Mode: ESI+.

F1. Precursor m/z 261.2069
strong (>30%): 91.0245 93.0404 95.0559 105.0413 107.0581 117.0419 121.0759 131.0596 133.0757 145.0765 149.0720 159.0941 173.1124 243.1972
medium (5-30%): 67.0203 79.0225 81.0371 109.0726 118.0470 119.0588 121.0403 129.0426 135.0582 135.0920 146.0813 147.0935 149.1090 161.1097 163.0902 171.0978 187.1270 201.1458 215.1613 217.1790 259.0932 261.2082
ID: By mass alone: 135.0920 C8H11N2+, 133.0757 C8H9N2+, 131.0596 C8H7N2+, 121.0759 C7H9N2+. Formula: undetermined. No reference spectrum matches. tR 5.7 min.

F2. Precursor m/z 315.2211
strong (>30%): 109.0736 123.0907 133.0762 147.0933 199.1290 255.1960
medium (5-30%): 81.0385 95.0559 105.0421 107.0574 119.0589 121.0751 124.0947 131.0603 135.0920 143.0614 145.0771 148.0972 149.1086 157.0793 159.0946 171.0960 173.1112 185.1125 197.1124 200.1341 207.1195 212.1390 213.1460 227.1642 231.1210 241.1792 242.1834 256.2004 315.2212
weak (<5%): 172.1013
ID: Formula: undetermined. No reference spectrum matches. tR 5.6 min.

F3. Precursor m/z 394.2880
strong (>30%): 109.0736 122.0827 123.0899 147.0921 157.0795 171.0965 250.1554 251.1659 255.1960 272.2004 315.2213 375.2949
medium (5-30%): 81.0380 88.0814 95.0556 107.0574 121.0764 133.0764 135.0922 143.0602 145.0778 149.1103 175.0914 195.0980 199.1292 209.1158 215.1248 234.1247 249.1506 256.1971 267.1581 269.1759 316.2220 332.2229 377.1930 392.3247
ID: By mass alone: 147.0921 C9H11N2+, 143.0602 C9H7N2+, 133.0764 C8H9N2+, 121.0764 C7H9N2+. Formula: undetermined. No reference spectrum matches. tR 5.6 min.

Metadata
Sample origin: Agaricus buckmacadooi
Mass spectrometer: impact HD
Study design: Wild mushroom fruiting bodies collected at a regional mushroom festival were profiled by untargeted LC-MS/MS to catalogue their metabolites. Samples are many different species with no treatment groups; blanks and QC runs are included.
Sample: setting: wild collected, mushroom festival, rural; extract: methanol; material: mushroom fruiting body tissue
Data set: Mount Pisgah Mushrooms 2019 Samples
Keywords: Mushrooms, Mount Pisgah
